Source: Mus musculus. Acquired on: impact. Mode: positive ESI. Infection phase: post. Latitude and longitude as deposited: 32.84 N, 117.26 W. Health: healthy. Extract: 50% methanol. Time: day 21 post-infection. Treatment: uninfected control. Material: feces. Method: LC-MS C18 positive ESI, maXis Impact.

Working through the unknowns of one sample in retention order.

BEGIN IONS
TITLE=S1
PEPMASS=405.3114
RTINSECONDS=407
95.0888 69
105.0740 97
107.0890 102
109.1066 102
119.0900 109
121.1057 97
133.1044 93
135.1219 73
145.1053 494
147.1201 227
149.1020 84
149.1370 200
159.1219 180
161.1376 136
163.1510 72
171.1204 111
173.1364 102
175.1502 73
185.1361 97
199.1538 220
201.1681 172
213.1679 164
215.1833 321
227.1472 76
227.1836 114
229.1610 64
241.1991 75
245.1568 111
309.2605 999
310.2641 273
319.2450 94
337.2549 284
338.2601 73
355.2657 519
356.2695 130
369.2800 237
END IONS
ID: Ion formula probably C27H42NaO+. This ion alone may not settle the call. Some main peaks are unassigned, so the spectrum may be mixed.

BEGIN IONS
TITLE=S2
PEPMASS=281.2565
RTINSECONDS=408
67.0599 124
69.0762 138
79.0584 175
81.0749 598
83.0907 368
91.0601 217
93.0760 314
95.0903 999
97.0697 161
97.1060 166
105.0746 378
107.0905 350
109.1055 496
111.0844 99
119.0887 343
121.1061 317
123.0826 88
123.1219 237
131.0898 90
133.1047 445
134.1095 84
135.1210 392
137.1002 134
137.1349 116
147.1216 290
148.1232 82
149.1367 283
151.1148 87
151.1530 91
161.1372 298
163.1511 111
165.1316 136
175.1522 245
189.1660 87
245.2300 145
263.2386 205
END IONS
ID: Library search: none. Formula: undetermined.

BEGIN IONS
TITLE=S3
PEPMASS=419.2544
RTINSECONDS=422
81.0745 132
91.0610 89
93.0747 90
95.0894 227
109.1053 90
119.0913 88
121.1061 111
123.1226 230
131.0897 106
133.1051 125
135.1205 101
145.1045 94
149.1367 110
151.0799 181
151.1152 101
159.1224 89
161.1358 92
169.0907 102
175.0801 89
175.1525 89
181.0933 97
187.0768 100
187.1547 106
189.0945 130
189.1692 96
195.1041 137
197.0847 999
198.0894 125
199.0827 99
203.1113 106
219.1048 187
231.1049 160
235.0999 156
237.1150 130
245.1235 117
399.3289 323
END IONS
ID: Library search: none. Formula: undetermined.

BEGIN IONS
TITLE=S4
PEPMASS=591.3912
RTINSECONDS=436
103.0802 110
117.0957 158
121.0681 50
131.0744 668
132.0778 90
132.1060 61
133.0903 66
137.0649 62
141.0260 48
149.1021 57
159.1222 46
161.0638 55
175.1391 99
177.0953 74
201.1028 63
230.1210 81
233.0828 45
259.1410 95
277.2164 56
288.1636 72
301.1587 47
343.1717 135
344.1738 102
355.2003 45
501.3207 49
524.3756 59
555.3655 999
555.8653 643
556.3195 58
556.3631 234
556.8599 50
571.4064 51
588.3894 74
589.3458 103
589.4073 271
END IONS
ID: Ion formula probably C34H55O8+. A better scan would help confirm this.

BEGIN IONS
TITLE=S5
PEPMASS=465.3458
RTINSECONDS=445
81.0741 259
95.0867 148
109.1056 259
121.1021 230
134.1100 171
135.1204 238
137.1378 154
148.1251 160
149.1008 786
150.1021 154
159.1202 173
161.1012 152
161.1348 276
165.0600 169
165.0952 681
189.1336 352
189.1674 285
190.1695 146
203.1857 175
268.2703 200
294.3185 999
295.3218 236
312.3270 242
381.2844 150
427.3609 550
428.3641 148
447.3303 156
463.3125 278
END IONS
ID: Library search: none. Formula: undetermined. Fragments with one fitting formula: 121.1021 C9H13+, 95.0867 C7H11+.

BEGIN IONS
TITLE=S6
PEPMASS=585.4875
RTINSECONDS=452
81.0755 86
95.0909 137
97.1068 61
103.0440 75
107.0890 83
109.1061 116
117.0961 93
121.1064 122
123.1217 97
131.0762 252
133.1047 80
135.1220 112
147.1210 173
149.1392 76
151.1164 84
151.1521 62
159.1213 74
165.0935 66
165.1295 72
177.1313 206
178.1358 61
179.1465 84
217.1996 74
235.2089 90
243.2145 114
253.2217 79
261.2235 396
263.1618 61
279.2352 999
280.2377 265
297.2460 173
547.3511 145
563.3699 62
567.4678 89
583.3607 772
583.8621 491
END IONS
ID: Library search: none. Formula: undetermined. Fragments with one fitting formula: 165.1295 C11H17O+, 149.1392 C5H17N4O+.

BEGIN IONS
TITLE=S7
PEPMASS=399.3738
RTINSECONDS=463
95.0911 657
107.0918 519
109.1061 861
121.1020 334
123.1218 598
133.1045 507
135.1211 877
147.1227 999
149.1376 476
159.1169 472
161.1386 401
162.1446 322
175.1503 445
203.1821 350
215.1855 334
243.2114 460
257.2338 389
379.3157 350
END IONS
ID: Ion formula probably C27H47N2+.

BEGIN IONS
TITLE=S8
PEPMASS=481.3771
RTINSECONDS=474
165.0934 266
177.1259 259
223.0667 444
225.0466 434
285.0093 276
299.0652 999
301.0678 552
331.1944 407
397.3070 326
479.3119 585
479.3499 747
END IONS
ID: Likely siloxane background ion.

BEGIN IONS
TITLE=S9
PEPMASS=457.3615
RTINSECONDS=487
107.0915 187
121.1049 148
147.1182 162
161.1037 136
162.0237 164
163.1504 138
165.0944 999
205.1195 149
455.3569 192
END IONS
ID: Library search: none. Formula: undetermined. Fragments with one fitting formula: 163.1504 C12H19+, 147.1182 C11H15+.

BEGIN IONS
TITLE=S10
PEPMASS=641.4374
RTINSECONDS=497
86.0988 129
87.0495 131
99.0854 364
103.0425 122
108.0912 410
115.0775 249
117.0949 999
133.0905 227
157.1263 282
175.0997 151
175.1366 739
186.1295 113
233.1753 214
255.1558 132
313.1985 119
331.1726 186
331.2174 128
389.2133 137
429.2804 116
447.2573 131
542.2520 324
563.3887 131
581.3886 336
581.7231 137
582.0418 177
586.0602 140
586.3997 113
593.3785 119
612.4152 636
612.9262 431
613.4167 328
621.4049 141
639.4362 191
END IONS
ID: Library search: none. Formula: undetermined. Neutral losses: C6H6 to 563.3887. Fragments with one fitting formula: 115.0775 C6H11O2+.

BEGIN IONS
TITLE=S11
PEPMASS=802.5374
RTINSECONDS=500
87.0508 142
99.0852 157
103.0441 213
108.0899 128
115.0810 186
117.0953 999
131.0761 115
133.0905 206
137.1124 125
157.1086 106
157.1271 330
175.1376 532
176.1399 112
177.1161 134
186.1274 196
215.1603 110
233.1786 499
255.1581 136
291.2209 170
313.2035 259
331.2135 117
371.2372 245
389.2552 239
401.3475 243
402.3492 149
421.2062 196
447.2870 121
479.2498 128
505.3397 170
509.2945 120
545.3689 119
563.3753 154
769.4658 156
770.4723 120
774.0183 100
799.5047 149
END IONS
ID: Ion formula probably C46H77NO8P+. A better scan would help confirm this.

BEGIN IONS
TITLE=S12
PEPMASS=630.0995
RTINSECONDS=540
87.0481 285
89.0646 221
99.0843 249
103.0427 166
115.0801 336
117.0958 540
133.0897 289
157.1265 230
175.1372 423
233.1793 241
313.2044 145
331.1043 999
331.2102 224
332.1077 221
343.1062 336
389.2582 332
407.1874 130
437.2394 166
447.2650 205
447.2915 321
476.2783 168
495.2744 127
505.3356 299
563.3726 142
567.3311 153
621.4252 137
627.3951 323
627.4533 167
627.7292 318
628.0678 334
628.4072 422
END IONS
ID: Likely siloxane background ion. A better scan would help confirm this.

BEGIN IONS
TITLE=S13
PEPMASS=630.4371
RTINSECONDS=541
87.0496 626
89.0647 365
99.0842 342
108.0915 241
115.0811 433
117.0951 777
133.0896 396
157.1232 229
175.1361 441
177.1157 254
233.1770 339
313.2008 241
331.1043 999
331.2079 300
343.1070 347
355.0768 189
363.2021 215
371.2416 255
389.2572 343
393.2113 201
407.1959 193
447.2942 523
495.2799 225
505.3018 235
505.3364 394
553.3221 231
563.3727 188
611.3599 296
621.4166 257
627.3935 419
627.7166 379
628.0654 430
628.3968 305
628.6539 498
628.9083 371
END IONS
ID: Likely siloxane background ion. A better scan would help confirm this.

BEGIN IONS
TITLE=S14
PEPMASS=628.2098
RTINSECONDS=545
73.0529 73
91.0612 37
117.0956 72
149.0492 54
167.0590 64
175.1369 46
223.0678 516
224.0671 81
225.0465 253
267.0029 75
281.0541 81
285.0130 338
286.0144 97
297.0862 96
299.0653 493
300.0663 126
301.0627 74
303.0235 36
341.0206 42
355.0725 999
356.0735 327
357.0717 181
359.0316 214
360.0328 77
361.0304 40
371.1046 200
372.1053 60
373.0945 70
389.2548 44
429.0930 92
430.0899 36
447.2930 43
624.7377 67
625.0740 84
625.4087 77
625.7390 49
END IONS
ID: Likely siloxane background ion.

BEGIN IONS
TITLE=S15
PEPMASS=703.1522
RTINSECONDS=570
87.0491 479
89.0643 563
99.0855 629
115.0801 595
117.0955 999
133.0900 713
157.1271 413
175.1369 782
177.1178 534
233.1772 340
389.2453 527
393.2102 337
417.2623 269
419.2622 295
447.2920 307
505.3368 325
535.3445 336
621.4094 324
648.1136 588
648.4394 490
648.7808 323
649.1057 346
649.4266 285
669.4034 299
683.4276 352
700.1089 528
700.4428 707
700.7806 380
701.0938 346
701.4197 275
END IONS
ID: Likely siloxane background ion. A better scan would help confirm this.

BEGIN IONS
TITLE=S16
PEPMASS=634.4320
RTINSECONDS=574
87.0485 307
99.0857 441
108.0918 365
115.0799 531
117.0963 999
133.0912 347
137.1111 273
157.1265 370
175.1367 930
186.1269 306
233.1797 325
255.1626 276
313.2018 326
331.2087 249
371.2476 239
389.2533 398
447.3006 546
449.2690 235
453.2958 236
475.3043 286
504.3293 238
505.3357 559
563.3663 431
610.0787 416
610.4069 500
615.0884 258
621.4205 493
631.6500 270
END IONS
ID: Ion formula probably C34H61NNaO8+. This ion alone may not settle the call.
